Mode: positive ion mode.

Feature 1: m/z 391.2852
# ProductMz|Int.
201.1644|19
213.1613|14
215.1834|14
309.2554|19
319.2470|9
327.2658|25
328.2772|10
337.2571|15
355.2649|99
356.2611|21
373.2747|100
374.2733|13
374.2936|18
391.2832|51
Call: Ion formula C24H39O4+; adduct and structure open. Observed at 286 s.

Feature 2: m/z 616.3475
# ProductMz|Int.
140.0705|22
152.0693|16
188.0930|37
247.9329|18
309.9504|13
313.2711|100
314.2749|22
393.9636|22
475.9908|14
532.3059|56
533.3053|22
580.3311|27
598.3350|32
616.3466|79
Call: Ion formula C27H55NO12P+; adduct and structure open. This scan alone may not settle the call. Observed at 340 s.

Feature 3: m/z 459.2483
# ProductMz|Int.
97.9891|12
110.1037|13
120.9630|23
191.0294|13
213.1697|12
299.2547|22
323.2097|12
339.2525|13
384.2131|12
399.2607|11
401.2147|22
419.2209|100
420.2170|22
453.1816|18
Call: Tentative composition C21H41NaO7P+. Observed at 335 s.

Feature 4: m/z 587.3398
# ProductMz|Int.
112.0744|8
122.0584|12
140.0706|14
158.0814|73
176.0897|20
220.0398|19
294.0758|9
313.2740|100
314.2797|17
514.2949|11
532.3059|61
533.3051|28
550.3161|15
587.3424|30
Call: Precursor loses 3 H2O to 533.3051. Fragments with one fitting formula: 140.0706 C7H10NO2+. Observed at 344 s.

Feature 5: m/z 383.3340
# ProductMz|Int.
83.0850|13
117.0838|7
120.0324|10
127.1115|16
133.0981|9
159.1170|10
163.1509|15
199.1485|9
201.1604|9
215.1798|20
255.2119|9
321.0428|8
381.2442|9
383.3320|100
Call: Fragments with one fitting formula: 127.1115 C8H15O+, 83.0850 C6H11+. Observed at 318 s.

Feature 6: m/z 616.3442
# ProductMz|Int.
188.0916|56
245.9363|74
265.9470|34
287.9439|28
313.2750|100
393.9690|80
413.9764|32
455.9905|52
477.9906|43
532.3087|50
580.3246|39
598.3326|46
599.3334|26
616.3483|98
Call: Precursor loses H2O to 598.3326. Observed at 337 s.

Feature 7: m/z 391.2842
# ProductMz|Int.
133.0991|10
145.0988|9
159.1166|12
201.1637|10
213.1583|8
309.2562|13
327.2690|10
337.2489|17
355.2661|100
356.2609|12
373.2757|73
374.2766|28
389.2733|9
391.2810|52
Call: Ion formula C24H39O4+; adduct and structure open. This scan alone may not settle the call. Observed at 288 s.

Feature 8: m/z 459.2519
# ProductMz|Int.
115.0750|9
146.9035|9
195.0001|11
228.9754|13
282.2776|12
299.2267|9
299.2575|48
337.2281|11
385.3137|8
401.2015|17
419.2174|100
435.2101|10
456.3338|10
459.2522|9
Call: Fragments with one fitting formula: 115.0750 C6H11O2+. Formula candidates: C23H40O7P+ (40% of fragment height). Observed at 334 s.

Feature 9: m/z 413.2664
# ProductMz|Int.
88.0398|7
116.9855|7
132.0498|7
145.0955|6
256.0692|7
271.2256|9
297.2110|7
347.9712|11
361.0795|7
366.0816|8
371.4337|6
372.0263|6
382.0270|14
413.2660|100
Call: Tentative composition C24H38NaO4+. This scan alone may not settle the call. Observed at 287 s.

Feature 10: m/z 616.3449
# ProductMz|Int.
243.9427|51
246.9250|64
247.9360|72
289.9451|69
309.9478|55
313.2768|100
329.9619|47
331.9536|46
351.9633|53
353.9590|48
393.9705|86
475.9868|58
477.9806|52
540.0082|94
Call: Ion formula C27H55NO12P+; adduct and structure open. This scan alone may not settle the call. Some main peaks are unassigned, so the spectrum may be mixed. Observed at 332 s.

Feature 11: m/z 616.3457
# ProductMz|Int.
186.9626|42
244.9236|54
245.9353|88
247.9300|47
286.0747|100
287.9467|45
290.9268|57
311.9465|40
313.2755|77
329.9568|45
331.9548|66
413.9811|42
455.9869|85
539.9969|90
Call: Ion formula C27H55NO12P+; adduct and structure open. This scan alone may not settle the call. Some main peaks are unassigned, so the spectrum may be mixed. Observed at 331 s.

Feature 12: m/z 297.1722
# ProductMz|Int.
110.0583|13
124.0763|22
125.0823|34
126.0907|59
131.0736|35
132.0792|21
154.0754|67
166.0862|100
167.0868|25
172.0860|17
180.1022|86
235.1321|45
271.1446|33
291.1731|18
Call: Fragments with one fitting formula: 126.0907 C7H12NO+. Observed at 281 s.

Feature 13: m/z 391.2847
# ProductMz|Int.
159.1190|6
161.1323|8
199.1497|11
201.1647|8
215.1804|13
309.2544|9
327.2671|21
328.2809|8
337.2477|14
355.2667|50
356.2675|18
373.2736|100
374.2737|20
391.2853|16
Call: Ion formula C24H39O4+; adduct and structure open. This scan alone may not settle the call. Observed at 287 s.

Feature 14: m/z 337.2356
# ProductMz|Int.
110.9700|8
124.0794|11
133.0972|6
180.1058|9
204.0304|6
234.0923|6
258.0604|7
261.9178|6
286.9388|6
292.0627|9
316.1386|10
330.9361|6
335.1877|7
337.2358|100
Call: Tentative composition C18H34NaO4+. Another ion of the same compound would help confirm this. Observed at 292 s.

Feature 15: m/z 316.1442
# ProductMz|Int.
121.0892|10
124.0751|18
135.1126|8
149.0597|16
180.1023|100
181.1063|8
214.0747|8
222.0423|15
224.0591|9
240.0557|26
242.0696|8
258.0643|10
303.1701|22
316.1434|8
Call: Fragments with one fitting formula: 135.1126 C5H15N2O2+, 124.0751 C7H10NO+. Observed at 281 s.

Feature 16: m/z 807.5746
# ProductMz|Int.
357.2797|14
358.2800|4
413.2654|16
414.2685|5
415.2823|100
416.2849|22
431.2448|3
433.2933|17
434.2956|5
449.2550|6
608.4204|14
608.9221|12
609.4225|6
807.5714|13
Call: Ion formula C48H80NaO8+; adduct and structure open. This scan alone may not settle the call. Observed at 316 s.
Peak assignments: 807.5714 = C48H80NaO8+ precursor; 433.2933 = C26H41O5+; 413.2654 = C24H38NaO4+

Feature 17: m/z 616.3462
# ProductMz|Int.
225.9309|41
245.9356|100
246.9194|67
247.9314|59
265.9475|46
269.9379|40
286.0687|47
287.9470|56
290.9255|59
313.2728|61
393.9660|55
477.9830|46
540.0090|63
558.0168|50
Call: Ion formula C27H55NO12P+; adduct and structure open. This scan alone may not settle the call. Some main peaks are unassigned, so the spectrum may be mixed. Observed at 333 s.

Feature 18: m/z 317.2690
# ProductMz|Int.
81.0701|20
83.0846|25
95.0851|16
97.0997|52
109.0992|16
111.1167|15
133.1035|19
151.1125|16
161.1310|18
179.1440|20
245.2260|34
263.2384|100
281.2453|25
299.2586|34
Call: Ion formula C18H37O4+; adduct and structure open. This scan alone may not settle the call. Observed at 295 s.

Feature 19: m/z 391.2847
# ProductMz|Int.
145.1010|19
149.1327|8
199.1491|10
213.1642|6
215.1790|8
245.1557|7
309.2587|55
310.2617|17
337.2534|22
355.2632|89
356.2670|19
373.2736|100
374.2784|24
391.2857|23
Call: Tentatively 12-Ketolithocholic acid, CC(CCC(=O)O)C1CCC2C3CCC4CC(O)CCC4(C)C3CC(=O)C12C (C24H38O4, [M+H]+). Likely class: Steroids and steroid derivatives. Observed at 297 s.
Structure candidates for C24H38O4 [M+H]+, most likely first: 12-Ketolithocholic acid, CC(CCC(=O)O)C1CCC2C3CCC4CC(O)CCC4(C)C3CC(=O)C12C: 0.60; CC(CCC(=O)O)C1CCC2C3CCC4CCCCC4(C)C3C(=O)C(O)C12C: 0.07; 3beta-Hydroxy-11-oxo-5beta-cholan-24-oic Acid, CC(CCC(=O)O)C1CCC2C3CCC4CC(O)CCC4(C)C3C(=O)CC12C: 0.04; 3a,7k-chenodeoxy-cholic-acid, CC(CCC(=O)O)C1CCC2C3C(=O)CC4CC(O)CCC4(C)C3CCC12C: 0.04; 7beta-Hydroxy-12-oxo-5beta-cholan-24-oic Acid, CC(CCC(=O)O)C1CCC2C3C(O)CC4CCCCC4(C)C3CC(=O)C12C: 0.04; something else: 0.21
Peak assignments: 391.2857 = C24H39O4+ precursor; 373.2736 = C24H37O3+ loss of H2O; 355.2632 = C24H35O2+ loss of 2 H2O; 215.1790 = C16H23+; 213.1642 = C16H21+; 149.1327 = C11H17+; 145.1010 = C11H13+

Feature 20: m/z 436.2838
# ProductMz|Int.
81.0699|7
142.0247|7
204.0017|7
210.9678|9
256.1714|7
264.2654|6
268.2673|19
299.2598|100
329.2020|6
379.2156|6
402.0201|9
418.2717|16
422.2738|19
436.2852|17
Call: Tentative composition C21H43NO6P+. This scan alone may not settle the call. Observed at 336 s.

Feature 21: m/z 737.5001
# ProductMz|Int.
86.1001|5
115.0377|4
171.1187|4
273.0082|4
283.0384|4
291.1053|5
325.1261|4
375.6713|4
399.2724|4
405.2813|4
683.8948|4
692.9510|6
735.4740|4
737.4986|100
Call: Tentative composition C36H74NaO13+. Another ion of the same compound would help confirm this. Observed at 326 s.

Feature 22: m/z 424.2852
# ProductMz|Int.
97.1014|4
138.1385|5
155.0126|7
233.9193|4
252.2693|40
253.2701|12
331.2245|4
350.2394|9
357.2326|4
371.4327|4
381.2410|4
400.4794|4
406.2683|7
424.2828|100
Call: Fragments with one fitting formula: 97.1014 C7H13+. Observed at 348 s.

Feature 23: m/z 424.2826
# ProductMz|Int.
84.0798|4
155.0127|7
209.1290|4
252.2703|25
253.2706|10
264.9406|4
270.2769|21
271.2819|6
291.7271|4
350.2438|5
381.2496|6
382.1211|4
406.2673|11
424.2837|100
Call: Tentative composition C20H43NO6P+. This scan alone may not settle the call. Observed at 347 s.

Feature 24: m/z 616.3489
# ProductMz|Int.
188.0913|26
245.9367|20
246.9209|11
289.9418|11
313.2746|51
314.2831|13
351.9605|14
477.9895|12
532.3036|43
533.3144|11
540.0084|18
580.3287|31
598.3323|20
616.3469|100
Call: Likely formula C27H54NO12P ([M+H]+, ion C27H55NO12P+). Observed at 339 s.

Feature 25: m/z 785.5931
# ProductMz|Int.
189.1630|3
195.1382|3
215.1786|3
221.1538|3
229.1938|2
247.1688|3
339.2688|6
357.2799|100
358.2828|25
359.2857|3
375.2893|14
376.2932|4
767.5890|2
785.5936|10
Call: Ion formula C48H81O8+; adduct and structure open. This scan alone may not settle the call. Observed at 315 s.

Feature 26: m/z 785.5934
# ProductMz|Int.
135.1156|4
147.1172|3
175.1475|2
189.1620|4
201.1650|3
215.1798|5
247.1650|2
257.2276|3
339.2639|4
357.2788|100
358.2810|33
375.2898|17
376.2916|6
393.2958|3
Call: Ion formula C48H81O8+; adduct and structure open. This scan alone may not settle the call. Observed at 311 s.
Structure candidates for C24H40O4 [2M+H]+, most likely first: ChenoDeoxyCholic acid, CC(CCC(=O)O)C1CCC2C3C(O)CC4CC(O)CCC4(C)C3CCC12C: 0.23; Deoxycholic acid, CC(CCC(=O)O)C1CCC2C3CCC4CC(O)CCC4(C)C3CC(O)C12C: 0.12; Hyodeoxycholic acid, CC(CCC(=O)O)C1CCC2C3CC(O)C4CC(O)CCC4(C)C3CCC12C: 0.08; CC(CCC(=O)O)C1CCC2C3CCC4CC(O)CCC4(C)C3C(O)CC12C: 0.07; 1beta,3alpha-Dihydroxy-5beta-cholan-24-oic Acid, CC(CCC(=O)O)C1CCC2C3CCC4CC(O)CC(O)C4(C)C3CCC12C: 0.06; something else: 0.44
Peak assignments: 375.2898 = C24H39O3+; 357.2788 = C24H37O2+; 215.1798 = C16H23+; 135.1156 = C10H15+

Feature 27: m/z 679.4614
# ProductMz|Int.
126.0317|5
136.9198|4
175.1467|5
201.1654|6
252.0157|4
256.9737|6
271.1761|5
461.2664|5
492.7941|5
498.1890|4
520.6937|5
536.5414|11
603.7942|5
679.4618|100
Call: Tentative composition C33H68NaO12+. Another ion of the same compound would help confirm this. Observed at 310 s.

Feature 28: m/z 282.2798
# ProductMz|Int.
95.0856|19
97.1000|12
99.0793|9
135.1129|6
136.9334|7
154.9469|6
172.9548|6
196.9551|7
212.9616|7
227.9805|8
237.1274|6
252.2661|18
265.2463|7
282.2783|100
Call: Ion formula C18H36NO+; adduct and structure open. This scan alone may not settle the call. Observed at 327 s.

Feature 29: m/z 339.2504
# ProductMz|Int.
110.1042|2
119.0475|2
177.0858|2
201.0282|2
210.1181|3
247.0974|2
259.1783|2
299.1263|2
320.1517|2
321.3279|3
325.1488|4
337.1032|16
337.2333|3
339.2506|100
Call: Tentative composition C18H36NaO4+. This scan alone may not settle the call. Observed at 294 s.

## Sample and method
Organism: Homo sapiens
MS platform: impact
Run details: time: day 12; material: feces; method: C18 reverse phase, ESI positive, Maxis Impact HD; clinical group: healthy; extract: ethanol-water (9:1)
Data set: Malawi Legume Study
